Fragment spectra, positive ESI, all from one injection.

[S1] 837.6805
146.982	11	C2H5NaO4P+
654.616	100
778.608	37	C44H86NNaO6P+ (C3H9N lost)
Result: Likely the lipid SM 42:1;O2 (C47H95N2O6P, [M+Na]+). Elutes at 4146 s.

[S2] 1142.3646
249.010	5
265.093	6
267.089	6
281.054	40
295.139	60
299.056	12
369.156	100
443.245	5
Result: Likely siloxane background ion. This scan alone may not settle the call. Elutes at 4158 s.

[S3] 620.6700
284.295	10	C18H38NO+
312.326	3	C20H42NO+
340.358	12	C22H46NO+
620.670	100	precursor
Result: Best ion formula, uncertain: C42H86NO+. Elutes at 4162 s.
Chance of each structure for C42H85NO [M+H]+: 0.30 N-icosyldocosanamide, CCCCCCCCCCCCCCCCCCCCCC(=O)NCCCCCCCCCCCCCCCCCCCC | 0.12 N-docosylicosanamide, CCCCCCCCCCCCCCCCCCCCCCNC(=O)CCCCCCCCCCCCCCCCCCC | 0.06 N-tetracosyloctadecanamide, CCCCCCCCCCCCCCCCCCCCCCCCNC(=O)CCCCCCCCCCCCCCCCC | 0.52 not listed

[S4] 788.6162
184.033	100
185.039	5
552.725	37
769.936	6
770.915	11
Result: Best ion formula, uncertain: C44H87NO8P+. Elutes at 4168 s.

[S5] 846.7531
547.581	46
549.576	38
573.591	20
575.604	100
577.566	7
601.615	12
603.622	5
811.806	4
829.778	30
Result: Composition C53H100NO6+; not identified further. This scan alone may not settle the call. Elutes at 4188 s.

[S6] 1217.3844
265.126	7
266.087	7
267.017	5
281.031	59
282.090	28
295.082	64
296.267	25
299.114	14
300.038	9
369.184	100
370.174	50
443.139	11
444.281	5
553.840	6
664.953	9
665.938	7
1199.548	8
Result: Likely siloxane background ion. This scan alone may not settle the call. Elutes at 4191 s.

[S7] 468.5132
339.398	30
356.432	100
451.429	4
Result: Composition C31H66NO+; not identified further. This scan alone may not settle the call. Some main peaks are unassigned, so the spectrum may be mixed. Elutes at 4194 s.

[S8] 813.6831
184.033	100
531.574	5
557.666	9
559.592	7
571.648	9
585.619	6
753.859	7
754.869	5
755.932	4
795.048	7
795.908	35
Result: Best ion formula, uncertain: C47H94N2O6P+. This scan alone may not settle the call. Some main peaks are unassigned, so the spectrum may be mixed. Elutes at 4196 s.

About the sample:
Organism: Homo sapiens
Instrument: LTQ Orbitrap Velos
Method: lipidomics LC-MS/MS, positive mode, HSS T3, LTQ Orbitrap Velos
Material: primary lung fibroblasts
Treatment: mock infection (no virus)
Time: 24 h
Project: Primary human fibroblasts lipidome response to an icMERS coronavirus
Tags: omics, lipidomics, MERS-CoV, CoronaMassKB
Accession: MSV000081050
